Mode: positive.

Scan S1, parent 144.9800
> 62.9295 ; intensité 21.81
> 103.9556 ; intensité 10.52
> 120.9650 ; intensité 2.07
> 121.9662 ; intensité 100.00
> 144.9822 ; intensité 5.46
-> Reads as inorganic or metal-containing ion. This scan alone may not settle the call. Estimated probability 0.78. Retention 700 s.

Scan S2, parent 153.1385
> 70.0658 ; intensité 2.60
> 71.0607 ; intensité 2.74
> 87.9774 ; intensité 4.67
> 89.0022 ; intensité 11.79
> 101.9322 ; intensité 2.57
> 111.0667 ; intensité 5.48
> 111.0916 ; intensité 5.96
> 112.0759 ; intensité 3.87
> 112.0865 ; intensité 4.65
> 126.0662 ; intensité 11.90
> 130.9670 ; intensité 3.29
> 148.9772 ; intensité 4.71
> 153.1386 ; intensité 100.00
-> Ion formula C9H17N2+; adduct and structure open. Another ion of the same compound would help confirm this. Retention 704 s.

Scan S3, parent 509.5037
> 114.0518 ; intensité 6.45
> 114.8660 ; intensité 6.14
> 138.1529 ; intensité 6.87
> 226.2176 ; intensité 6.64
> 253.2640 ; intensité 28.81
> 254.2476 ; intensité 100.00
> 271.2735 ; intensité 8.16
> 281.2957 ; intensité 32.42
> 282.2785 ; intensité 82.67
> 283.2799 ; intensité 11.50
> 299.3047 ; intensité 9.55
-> [M+H]+ of C32H64N2O2; a weak lead is N-[2-(tetradecanoylamino)ethyl]hexadecanamide, CCCCCCCCCCCCCCCC(=O)NCCNC(=O)CCCCCCCCCCCCC or something close to it. Class: Fatty Acyls. Estimated probability 0.51. Retention 721 s.
Annotated peaks: m/z 226.2176 C14H28NO+; m/z 253.2640 C16H33N2+; m/z 254.2476 C16H32NO+; m/z 271.2735 C16H35N2O+; m/z 281.2957 C18H37N2+; m/z 282.2785 C18H36NO+; m/z 299.3047 C18H39N2O+
Chance of each structure for C32H64N2O2 [M+H]+: N-[2-(tetradecanoylamino)ethyl]hexadecanamide, CCCCCCCCCCCCCCCC(=O)NCCNC(=O)CCCCCCCCCCCCC, p=0.31; not listed, p=0.69

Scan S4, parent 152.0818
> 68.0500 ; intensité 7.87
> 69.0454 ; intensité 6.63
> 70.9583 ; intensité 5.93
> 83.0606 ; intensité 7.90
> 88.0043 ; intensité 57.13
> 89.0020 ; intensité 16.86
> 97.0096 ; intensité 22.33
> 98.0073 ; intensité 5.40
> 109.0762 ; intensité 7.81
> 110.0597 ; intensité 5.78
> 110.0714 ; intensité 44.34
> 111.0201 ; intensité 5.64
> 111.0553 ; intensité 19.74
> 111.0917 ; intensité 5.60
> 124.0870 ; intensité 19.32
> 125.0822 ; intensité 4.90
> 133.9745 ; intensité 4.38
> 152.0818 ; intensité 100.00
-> Ion formula probably C7H10N3O+. Estimated probability 0.75. Retention 696 s.
Annotated peaks: m/z 68.0500 C4H6N+ (C3H4N2O lost); m/z 69.0454 C3H5N2+ (C4H5NO lost); m/z 83.0606 C4H7N2+ (C3H3NO lost); m/z 109.0762 C6H9N2+ (HNCO lost); m/z 110.0597 C6H8NO+ (CH2N2 lost); m/z 110.0714 C5H8N3+ (C2H2O lost); m/z 111.0553 C5H7N2O+ (C2H3N lost); m/z 124.0870 C6H10N3+ (CO lost); m/z 152.0818 precursor

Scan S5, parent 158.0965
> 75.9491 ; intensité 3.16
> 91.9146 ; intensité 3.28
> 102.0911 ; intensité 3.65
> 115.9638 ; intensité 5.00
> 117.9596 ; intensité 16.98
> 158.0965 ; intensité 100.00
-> Reads as inorganic or metal-containing ion. This scan alone may not settle the call. Estimated probability 0.76. Retention 697 s.

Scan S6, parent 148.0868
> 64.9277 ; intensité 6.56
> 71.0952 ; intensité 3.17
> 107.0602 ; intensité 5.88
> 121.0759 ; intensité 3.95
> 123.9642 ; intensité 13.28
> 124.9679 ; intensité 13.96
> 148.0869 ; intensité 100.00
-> Ion formula probably C8H10N3+. Retention 697 s.

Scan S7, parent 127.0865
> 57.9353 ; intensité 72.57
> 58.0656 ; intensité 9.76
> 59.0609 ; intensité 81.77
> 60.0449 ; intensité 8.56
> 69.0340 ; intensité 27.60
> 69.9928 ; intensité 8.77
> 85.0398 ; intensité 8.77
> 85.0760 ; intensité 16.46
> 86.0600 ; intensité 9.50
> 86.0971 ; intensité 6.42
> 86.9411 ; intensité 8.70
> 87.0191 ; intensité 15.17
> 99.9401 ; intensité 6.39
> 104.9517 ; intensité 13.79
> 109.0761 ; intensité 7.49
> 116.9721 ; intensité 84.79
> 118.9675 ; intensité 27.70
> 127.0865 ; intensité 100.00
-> C6H11N2O+; most likely C6H10N2O as [M+H]+. No structure assigned. Retention 721 s.

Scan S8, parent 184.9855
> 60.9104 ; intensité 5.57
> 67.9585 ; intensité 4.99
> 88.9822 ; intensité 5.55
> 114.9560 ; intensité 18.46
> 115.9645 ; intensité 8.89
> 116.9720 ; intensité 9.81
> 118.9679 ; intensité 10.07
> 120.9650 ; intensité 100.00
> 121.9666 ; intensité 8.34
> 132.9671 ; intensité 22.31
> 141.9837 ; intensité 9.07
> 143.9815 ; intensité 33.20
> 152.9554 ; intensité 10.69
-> Reads as inorganic or metal-containing ion. Estimated probability 0.80. Retention 718 s.

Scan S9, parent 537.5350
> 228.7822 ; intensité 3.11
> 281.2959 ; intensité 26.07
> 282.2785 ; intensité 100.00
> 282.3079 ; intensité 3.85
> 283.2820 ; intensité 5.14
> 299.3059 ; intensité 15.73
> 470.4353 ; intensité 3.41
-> [M+H]+ of C34H68N2O2; a weak lead is N-[2-(hexadecanoylamino)ethyl]hexadecanamide, CCCCCCCCCCCCCCCC(=O)NCCNC(=O)CCCCCCCCCCCCCCC or something close to it. Class: Fatty Acyls. Estimated probability 0.51. Retention 699 s.
Annotated peaks: m/z 281.2959 C18H37N2+; m/z 282.2785 C18H36NO+; m/z 299.3059 C18H39N2O+
Chance of each structure for C34H68N2O2 [M+H]+: N-[2-(hexadecanoylamino)ethyl]hexadecanamide, CCCCCCCCCCCCCCCC(=O)NCCNC(=O)CCCCCCCCCCCCCCC, p=0.42; not listed, p=0.58

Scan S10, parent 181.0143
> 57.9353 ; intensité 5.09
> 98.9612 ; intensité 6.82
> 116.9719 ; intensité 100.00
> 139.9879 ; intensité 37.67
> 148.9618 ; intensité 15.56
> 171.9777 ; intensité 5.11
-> Reads as inorganic or metal-containing ion. Estimated probability 0.80. Retention 702 s.

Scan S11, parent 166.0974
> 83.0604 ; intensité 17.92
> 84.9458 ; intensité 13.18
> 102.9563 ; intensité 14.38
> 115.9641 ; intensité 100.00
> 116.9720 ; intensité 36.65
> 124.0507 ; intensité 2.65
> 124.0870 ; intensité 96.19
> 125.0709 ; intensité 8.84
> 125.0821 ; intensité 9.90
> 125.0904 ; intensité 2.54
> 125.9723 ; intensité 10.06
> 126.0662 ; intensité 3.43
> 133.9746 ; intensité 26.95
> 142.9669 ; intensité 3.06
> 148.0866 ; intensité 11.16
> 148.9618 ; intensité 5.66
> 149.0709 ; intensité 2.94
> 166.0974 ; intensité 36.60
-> Ion formula C8H12N3O+; adduct and structure open. This scan alone may not settle the call. Much of the strong signal is not assigned to this ion. Retention 696 s.

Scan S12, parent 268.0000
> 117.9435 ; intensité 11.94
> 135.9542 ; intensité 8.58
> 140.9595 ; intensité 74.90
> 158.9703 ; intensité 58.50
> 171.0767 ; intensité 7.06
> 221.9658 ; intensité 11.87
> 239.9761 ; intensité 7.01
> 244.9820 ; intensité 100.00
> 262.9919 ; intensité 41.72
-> Reads as inorganic or metal-containing ion. Estimated probability 0.80. Retention 691 s.

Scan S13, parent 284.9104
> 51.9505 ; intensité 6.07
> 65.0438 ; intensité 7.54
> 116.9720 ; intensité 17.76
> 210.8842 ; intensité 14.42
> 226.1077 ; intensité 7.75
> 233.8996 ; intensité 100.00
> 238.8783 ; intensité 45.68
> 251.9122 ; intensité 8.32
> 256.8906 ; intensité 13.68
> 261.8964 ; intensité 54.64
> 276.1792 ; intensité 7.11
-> Reads as inorganic or metal-containing ion. Estimated probability 0.80. Retention 708 s.

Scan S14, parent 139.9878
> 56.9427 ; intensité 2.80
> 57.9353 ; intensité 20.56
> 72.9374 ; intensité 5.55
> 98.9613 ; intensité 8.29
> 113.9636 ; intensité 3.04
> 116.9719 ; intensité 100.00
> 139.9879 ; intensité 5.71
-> Reads as inorganic or metal-containing ion. Estimated probability 0.80. Retention 691 s.

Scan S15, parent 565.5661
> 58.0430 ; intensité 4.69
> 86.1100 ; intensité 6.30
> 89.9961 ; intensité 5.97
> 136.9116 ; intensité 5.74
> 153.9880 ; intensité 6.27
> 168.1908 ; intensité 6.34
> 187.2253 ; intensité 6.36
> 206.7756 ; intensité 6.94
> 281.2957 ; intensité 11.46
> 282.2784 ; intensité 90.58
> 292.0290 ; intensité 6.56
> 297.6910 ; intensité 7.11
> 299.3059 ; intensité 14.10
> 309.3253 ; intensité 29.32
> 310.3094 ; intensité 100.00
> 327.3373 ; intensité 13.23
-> [M+H]+ of C36H72N2O2; a weak lead is N-[2-(hexadecanoylamino)ethyl]octadecanamide, CCCCCCCCCCCCCCCCCC(=O)NCCNC(=O)CCCCCCCCCCCCCCC or something close to it. Estimated probability 0.52. Retention 700 s.
Annotated peaks: m/z 281.2957 C18H37N2+; m/z 282.2784 C18H36NO+; m/z 299.3059 C18H39N2O+; m/z 309.3253 C20H41N2+; m/z 310.3094 C20H40NO+; m/z 327.3373 C20H43N2O+
Chance of each structure for C36H72N2O2 [M+H]+: N-[2-(hexadecanoylamino)ethyl]octadecanamide, CCCCCCCCCCCCCCCCCC(=O)NCCNC(=O)CCCCCCCCCCCCCCC, p=0.42; not listed, p=0.58

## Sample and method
MS platform: Q Exactive
Run type: blank
Title: ABX 3D Mouse Plates 22-28
